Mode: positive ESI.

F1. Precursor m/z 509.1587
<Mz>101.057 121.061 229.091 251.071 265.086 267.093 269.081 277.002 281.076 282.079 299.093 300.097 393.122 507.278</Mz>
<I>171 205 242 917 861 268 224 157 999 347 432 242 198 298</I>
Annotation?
Tentative composition C29H26NaO7+. This ion alone may not settle the call. RT = 9.6 min

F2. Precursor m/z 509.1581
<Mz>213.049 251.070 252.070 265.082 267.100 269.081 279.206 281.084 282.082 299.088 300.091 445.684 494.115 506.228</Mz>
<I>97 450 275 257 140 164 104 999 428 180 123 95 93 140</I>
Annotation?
The ion is C29H26NaO7+. This ion alone may not settle the call. RT = 9.6 min

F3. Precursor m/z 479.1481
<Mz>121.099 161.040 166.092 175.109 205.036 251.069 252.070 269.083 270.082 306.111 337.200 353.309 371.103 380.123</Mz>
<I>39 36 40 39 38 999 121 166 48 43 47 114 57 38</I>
<assignment>"" "" "" "" "" "C16H11O3+" "" "" "" "" "" "" "C25H16NaO2+ (C3H8O4 lost)" ""</assignment>
What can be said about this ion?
Tentative composition C28H24NaO6+. A better scan would help confirm this. RT = 9.6 min

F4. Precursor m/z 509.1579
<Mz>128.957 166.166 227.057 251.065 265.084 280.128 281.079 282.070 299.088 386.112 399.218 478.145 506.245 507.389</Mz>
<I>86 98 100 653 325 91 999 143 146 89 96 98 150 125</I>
<assignment>"" "" "" "" "C15H14NaO3+" "" "C15H14NaO4+" "C11H15NaO7+•" "C15H16NaO5+" "" "" "" "" ""</assignment>
What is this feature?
Likely formula C29H26O7 ([M+Na]+, ion C29H26NaO7+). This ion alone may not settle the call. RT = 9.6 min

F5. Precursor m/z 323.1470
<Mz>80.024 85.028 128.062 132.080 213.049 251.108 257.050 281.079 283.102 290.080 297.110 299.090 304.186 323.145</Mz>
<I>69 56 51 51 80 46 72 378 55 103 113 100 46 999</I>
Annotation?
Tentative composition C15H24NaO6+. Possibly formed in the source. RT = 9.6 min

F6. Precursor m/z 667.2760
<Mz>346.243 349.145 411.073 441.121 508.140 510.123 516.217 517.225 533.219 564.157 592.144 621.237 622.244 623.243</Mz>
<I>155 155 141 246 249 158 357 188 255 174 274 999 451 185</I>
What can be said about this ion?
Tentative composition C37H39N4O8+. A better scan would help confirm this. RT = 9.6 min

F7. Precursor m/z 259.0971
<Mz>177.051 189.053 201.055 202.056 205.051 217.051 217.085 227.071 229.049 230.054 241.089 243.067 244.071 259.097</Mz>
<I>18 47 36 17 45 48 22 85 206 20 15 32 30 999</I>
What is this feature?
The ion is C15H15O4+. A better scan would help confirm this. RT = 9.6 min

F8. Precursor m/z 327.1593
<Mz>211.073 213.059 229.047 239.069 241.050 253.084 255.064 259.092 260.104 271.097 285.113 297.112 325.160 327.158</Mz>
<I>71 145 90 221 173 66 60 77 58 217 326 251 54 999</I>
<assignment>"" "" "" "" "C14H9O4+ (C6H14 lost)" "" "C15H11O4+ (C5H12 lost)" "" "C15H16O4+•" "C16H15O4+ (C4H8 lost)" "C17H17O4+ (C3H6 lost)" "C18H17O4+ (C2H6 lost)" "" "precursor"</assignment>
Which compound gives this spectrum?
Likely formula C20H22O4 ([M+H]+, ion C20H23O4+). A better scan would help confirm this. RT = 9.6 min.
Structure candidates for C20H22O4 [M+H]+, most likely first: Dentatin, C=CC(C)(C)c1c2c(c(OC)c3ccc(=O)oc13)C=CC(C)(C)O2, p=0.30 | Dehydrodieugenol, C=CCc1cc(OC)c(O)c(-c2cc(CC=C)cc(OC)c2O)c1, p=0.10 | Pulverochromenol, CC(C)=CCc1c2c(cc3c(=O)cc(CO)oc13)C=CC(C)(C)O2, p=0.06 | other, p=0.54

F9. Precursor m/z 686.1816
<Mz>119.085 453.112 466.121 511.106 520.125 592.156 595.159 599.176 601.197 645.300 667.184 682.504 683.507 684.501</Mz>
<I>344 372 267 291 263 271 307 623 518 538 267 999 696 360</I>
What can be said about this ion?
Fragments with one fitting formula: 119.085 C9H11+. RT = 9.7 min

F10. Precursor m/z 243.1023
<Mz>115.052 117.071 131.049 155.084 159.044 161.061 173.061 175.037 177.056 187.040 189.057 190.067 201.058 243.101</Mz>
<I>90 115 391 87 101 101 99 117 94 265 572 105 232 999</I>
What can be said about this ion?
The ion is C15H15O3+. A better scan would help confirm this. RT = 9.7 min

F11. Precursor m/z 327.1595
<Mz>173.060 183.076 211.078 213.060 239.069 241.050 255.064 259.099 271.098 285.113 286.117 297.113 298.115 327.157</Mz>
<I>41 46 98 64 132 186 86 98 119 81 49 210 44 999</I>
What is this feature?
Likely formula C20H22O4 ([M+H]+, ion C20H23O4+). RT = 9.7 min

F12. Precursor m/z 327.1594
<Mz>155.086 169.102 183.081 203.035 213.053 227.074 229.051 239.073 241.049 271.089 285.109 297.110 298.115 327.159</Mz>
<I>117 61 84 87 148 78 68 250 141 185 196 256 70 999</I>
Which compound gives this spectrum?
Likely formula C20H22O4 ([M+H]+, ion C20H23O4+). RT = 9.7 min

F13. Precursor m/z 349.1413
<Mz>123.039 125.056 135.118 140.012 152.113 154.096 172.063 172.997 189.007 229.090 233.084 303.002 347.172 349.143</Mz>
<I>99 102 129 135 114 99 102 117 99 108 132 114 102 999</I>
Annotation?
Tentative composition C20H22NaO4+. A better scan would help confirm this. RT = 9.7 min

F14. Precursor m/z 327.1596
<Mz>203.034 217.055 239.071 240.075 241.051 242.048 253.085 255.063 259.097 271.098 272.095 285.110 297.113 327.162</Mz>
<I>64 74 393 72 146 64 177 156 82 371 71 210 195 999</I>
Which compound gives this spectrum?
Losses from the precursor: C4H8 to 271.098, C5H8 to 259.097. RT = 9.7 min

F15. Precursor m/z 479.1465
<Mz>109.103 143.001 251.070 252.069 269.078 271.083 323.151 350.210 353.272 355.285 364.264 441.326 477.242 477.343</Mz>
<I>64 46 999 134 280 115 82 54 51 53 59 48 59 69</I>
<assignment>"" "" "C16H11O3+" "" "C14H14NaO4+" "" "" "" "" "" "" "" "" ""</assignment>
What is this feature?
The ion is C28H24NaO6+. A better scan would help confirm this. RT = 9.8 min

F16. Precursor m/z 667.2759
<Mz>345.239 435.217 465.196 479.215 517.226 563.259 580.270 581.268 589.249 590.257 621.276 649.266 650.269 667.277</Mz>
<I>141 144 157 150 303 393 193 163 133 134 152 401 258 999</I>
<assignment>"" "" "C21H29N4O8+" "" "C34H31NO4+•" "" "C36H38NO6+ (CHN3O2 lost)" "" "" "" "" "C37H37N4O7+ (H2O lost)" "" "precursor"</assignment>
Best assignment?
Tentative composition C37H39N4O8+. RT = 9.8 min

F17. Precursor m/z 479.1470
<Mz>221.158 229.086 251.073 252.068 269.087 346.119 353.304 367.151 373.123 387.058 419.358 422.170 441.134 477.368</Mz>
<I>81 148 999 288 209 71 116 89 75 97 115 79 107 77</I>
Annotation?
Tentative composition C28H24NaO6+. A better scan would help confirm this. Much of the strong signal is not assigned to this ion. RT = 9.8 min

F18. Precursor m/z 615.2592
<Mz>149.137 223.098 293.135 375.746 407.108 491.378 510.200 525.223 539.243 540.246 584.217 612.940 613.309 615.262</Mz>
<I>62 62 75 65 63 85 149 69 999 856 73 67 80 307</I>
<assignment>"" "C13H11N4+" "C14H22NaO5+" "" "" "" "" "" "" "" "C34H31N3NaO5+ (CH5N lost)" "" "" "precursor"</assignment>
Which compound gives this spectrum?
Tentative composition C35H36N4NaO5+. This ion alone may not settle the call. RT = 9.8 min

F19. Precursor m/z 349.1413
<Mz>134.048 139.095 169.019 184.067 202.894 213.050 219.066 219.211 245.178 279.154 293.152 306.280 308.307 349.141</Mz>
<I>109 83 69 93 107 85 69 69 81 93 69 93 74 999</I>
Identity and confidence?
Tentative composition C20H22NaO4+. A better scan would help confirm this. RT = 9.8 min

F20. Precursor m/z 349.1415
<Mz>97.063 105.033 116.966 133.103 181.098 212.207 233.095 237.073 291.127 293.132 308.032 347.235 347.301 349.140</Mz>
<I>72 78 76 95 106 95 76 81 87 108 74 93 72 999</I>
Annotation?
Tentative composition C20H22NaO4+. A better scan would help confirm this. RT = 9.8 min

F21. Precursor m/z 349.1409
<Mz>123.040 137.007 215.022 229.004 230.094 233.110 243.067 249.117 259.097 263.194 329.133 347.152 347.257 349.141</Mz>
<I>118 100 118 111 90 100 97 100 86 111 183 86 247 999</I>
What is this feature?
Tentative composition C20H22NaO4+. A better scan would help confirm this. RT = 9.8 min

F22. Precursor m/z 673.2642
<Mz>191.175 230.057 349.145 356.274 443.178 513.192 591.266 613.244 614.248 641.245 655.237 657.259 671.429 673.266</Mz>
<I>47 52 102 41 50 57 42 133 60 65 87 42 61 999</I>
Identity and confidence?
Losses from the precursor: C2H4O2 to 613.244. RT = 9.9 min

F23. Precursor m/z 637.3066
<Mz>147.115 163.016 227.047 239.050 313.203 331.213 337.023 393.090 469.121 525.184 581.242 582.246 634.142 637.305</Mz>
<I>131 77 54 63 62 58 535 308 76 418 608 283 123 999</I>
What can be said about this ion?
Losses from the precursor: C4H8 to 581.242, C12H20O10 to 313.203. RT = 9.9 min

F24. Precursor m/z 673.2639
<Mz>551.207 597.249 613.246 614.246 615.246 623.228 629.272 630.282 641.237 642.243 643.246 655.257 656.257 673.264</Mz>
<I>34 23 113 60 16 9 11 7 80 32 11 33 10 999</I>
<assignment>"" "" "C37H33N4O5+ (H5NaO2 lost)" "" "" "" "C36H38N4NaO5+ (CO2 lost)" "" "C36H34N4NaO6+ (CH4O lost)" "" "" "" "" "precursor"</assignment>
Which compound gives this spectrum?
Likely formula C37H38N4O7 ([M+Na]+, ion C37H38N4NaO7+). This ion alone may not settle the call. RT = 9.9 min

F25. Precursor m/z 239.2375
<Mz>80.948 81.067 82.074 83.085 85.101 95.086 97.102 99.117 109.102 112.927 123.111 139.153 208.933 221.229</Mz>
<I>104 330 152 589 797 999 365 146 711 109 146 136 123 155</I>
<assignment>"" "" "" "C6H11+ (C10H20O lost)" "C6H13+ (C10H18O lost)" "C7H11+ (C9H20O lost)" "" "C7H15+ (C9H16O lost)" "C8H13+ (C8H18O lost)" "" "" "" "" ""</assignment>
Annotation?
The ion is C16H31O+. Likely class: Fatty Acyls. A better scan would help confirm this. RT = 9.9 min.
Structure candidates for C16H32O2 [M+H-H2O]+, most likely first: Palmitic acid, CCCCCCCCCCCCCCCC(=O)O, p=0.47 | 2,3-dimethyltetradecanoic acid, CCCCCCCCCCCC(C)C(C)C(=O)O, p=0.05 | other, p=0.48

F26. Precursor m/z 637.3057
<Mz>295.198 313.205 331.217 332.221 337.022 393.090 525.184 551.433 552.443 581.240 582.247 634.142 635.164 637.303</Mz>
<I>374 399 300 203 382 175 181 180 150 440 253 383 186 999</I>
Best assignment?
Tentative composition C37H41N4O6+. A better scan would help confirm this. RT = 9.9 min

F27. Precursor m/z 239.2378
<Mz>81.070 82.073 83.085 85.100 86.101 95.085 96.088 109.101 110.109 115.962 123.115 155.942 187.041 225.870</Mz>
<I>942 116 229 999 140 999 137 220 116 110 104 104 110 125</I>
<assignment>"C6H9+ (C10H22O lost)" "" "C6H11+ (C10H20O lost)" "" "" "C7H11+ (C9H20O lost)" "" "C8H13+ (C8H18O lost)" "" "" "" "" "" ""</assignment>
Best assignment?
Likely formula C16H32O2 ([M+H-H2O]+, ion C16H31O+). Likely class: Fatty Acyls. A better scan would help confirm this. RT = 9.9 min.
Structure candidates for C16H32O2 [M+H-H2O]+, most likely first: Palmitic acid, CCCCCCCCCCCCCCCC(=O)O, p=0.42 | 2,3-dimethyltetradecanoic acid, CCCCCCCCCCCC(C)C(C)C(=O)O, p=0.03 | other, p=0.55

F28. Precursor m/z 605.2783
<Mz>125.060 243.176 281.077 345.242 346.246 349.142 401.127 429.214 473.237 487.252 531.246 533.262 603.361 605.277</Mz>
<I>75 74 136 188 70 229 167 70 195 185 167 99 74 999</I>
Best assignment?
Losses from the precursor: C5H8O4 to 473.237. Fragments with one fitting formula: 125.060 C7H9O2+. RT = 10.0 min

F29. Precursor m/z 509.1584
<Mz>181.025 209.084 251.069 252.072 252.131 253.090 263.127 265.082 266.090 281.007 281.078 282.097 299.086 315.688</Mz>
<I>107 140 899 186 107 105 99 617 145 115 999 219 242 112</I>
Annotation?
Candidate ion formulas, none certain: C23H29N2O9S+ (86% of fragment height). RT = 10.2 min

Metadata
Organism or sample type: Citrus sinensis
Acquired on: maXis 4G
Preparation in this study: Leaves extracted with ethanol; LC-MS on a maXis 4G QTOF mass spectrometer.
Extract: ethanol
Method: maXis 4G LC-MS
Material: leaf
Study: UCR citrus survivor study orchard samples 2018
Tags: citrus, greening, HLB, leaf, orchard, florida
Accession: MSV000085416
